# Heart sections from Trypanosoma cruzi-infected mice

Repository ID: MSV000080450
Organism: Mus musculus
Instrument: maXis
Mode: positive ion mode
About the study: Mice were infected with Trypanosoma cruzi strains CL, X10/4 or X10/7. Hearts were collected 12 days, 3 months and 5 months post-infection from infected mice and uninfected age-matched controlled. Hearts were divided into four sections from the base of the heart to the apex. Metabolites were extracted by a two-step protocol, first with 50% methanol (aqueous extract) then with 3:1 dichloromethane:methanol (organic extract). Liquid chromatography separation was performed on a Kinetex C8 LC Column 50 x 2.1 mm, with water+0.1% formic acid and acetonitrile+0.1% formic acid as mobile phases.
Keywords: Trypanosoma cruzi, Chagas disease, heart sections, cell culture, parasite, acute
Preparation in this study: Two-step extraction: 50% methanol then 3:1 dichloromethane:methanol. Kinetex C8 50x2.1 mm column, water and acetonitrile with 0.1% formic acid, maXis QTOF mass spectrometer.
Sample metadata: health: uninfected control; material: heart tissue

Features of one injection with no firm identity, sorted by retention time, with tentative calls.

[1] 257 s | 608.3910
dominant [> 60 %] | 184.0719
major [25–60 %] | 86.0961 [C5H12N+],124.9993
minor [5–25 %] | 185.0774
trace [≤ 5 %] | 143.0084
What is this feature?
A weak lead: PC 22:1;O, C30H58NO9P, [M+H]+. Confidence 0.63.

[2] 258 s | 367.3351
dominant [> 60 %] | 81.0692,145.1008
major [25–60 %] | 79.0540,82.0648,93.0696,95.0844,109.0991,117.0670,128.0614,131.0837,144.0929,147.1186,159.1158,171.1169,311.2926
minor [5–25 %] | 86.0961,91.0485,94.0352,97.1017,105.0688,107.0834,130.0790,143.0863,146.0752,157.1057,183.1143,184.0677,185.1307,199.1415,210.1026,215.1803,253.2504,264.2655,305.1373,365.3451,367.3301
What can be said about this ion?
Low-mass fragments fit 159.1158 C12H15+, 145.1008 C11H13+, 105.0688 C8H9+, 95.0844 C7H11+, 93.0696 C7H9+, 86.0961 C5H12N+, 82.0648 C5H8N+, 81.0692 C6H9+, 79.0540 C6H7+.

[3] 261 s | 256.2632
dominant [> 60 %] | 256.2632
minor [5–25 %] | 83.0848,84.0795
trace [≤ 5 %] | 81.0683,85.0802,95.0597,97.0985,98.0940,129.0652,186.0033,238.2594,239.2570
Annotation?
Ion formula C16H34NO+; adduct and structure open. This scan alone may not settle the call.

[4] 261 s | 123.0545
dominant [> 60 %] | 123.0535 [precursor]
major [25–60 %] | 80.0488 [C5H6N+ (loss of HNCO)]
minor [5–25 %] | 78.0329 [C5H4N+ (loss of CH3NO)],83.0620,96.0426
Which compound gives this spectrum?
Likely Nicotinamide, NC(=O)c1cccnc1 (C6H6N2O, [M+H]+). Likely class: Pyridines and derivatives. Confidence 0.89.
Ranked candidates for C6H6N2O [M+H]+: Nicotinamide, NC(=O)c1cccnc1, p=0.89; none of these, p=0.11

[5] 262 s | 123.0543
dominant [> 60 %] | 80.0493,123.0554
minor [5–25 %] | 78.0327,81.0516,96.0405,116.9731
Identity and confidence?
Precursor loses CH3NO to 78.0327. Low-mass fragments fit 80.0493 C5H6N+, 78.0327 C5H4N+.

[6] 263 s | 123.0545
dominant [> 60 %] | 123.0548 [precursor]
major [25–60 %] | 80.0497 [C5H6N+ (loss of HNCO)]
minor [5–25 %] | 78.0358,82.0665,83.0581,95.0864,96.0438 [C5H6NO+ (loss of HCN)]
trace [≤ 5 %] | 106.0271 [C6H4NO+ (loss of NH3)]
Identity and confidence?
Likely Nicotinamide, NC(=O)c1cccnc1 (C6H6N2O, [M+H]+). Likely class: Pyridines and derivatives. This scan alone may not settle the call. Confidence 0.79.
Ranked candidates for C6H6N2O [M+H]+: Nicotinamide, NC(=O)c1cccnc1, p=0.79; none of these, p=0.21

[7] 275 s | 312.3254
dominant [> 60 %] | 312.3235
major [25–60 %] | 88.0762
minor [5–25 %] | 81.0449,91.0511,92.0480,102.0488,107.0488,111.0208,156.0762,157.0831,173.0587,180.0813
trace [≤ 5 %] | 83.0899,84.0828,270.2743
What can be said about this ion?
Ion formula probably C20H42NO+. This scan alone may not settle the call.

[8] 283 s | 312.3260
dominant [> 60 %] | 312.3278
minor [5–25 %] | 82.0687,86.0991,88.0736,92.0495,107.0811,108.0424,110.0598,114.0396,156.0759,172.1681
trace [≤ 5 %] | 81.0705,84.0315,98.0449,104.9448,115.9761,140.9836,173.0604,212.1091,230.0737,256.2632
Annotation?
Precursor loses C4H8 to 256.2632. Low-mass fragments fit 110.0598 C6H8NO+, 107.0811 C3H11N2O2+, 92.0495 C6H6N+.

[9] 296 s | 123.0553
dominant [> 60 %] | 123.0557 [precursor]
major [25–60 %] | 80.0482 [C5H6N+ (loss of HNCO)]
minor [5–25 %] | 78.0351,82.0640,96.0434 [C5H6NO+ (loss of HCN)],106.0278 [C6H4NO+ (loss of NH3)]
trace [≤ 5 %] | 83.0600
Annotation?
Likely Nicotinamide, NC(=O)c1cccnc1 (C6H6N2O, [M+H]+). Likely class: Pyridines and derivatives. Confidence 0.88.
Ranked candidates for C6H6N2O [M+H]+: Nicotinamide, NC(=O)c1cccnc1, p=0.88; none of these, p=0.12

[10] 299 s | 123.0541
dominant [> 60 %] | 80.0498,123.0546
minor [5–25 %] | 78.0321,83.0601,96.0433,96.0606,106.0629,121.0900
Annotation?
Precursor loses HCN to 96.0433, CH3NO to 78.0321. Low-mass fragments fit 83.0601 C4H7N2+.

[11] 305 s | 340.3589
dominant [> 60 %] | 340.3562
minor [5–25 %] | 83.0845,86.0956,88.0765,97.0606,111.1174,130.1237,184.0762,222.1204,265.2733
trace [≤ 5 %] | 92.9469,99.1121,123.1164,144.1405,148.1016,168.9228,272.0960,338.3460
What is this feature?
Low-mass fragments fit 123.1164 C9H15+, 86.0956 C5H12N+, 83.0845 C6H11+.

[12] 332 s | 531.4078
dominant [> 60 %] | 105.0001 [C3H5O2S+]
major [25–60 %] | 77.0040
minor [5–25 %] | 79.0520,104.9751,106.9904,145.1014,206.1907,231.2130 [C14H31S+],274.2010,346.2177,387.2868,531.4142
trace [≤ 5 %] | 106.0047,106.0718,157.0979,193.9279,345.1999,517.4962
Best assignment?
Ion C30H59O5S+, likely [M+H]+ of C30H58O5S; structure open. This scan alone may not settle the call. Confidence 0.79.
Ranked candidates for C30H58O5S [M+H]+: Didodecyl 3,3'-sulphinylbispropionate, CCCCCCCCCCCCOC(=O)CC[S+]([O-])CCC(=O)OCCCCCCCCCCCC, p=0.19; CCCCCCCCCCCCOC(=O)CCSCC(O)C(=O)OCCCCCCCCCCCC, p=0.04; none of these, p=0.77

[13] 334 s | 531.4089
dominant [> 60 %] | 104.9973
minor [5–25 %] | 81.0696 [C6H9+],87.0422,91.0505,105.0673,177.0217,184.1686,217.1590,267.2775,281.3036,291.2101,531.4128
trace [≤ 5 %] | 300.1530
Best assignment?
Ion C30H59O5S+, likely [M+H]+ of C30H58O5S; structure open. This scan alone may not settle the call. Confidence 0.78.
Ranked candidates for C30H58O5S [M+H]+: Didodecyl 3,3'-sulphinylbispropionate, CCCCCCCCCCCCOC(=O)CC[S+]([O-])CCC(=O)OCCCCCCCCCCCC, p=0.19; CCCCCCCCCCCCOC(=O)CCSCC(O)C(=O)OCCCCCCCCCCCC, p=0.04; none of these, p=0.77

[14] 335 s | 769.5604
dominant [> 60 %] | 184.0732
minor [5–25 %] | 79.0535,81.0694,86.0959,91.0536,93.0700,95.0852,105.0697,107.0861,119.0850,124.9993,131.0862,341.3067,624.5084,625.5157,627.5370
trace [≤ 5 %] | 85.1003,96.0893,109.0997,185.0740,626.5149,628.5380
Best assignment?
Low-mass fragments fit 119.0850 C9H11+, 105.0697 C8H9+, 95.0852 C7H11+, 91.0536 C7H7+, 86.0959 C5H12N+, 81.0694 C6H9+, 79.0535 C6H7+.

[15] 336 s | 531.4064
dominant [> 60 %] | 105.0000 [C3H5O2S+]
major [25–60 %] | 77.0055 [C2H5OS+]
minor [5–25 %] | 85.1004 [C6H13+],91.0552,105.9990,123.0107 [C3H7O3S+],273.1896,345.2177,531.4064 [precursor]
trace [≤ 5 %] | 81.0028,116.0591,195.0311 [C6H11O5S+],327.2108,346.2173
What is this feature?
Ion C30H59O5S+, likely [M+H]+ of C30H58O5S; structure open. This scan alone may not settle the call. Confidence 0.79.
Ranked candidates for C30H58O5S [M+H]+: Didodecyl 3,3'-sulphinylbispropionate, CCCCCCCCCCCCOC(=O)CC[S+]([O-])CCC(=O)OCCCCCCCCCCCC, p=0.19; CCCCCCCCCCCCOC(=O)CCSCC(O)C(=O)OCCCCCCCCCCCC, p=0.04; none of these, p=0.77
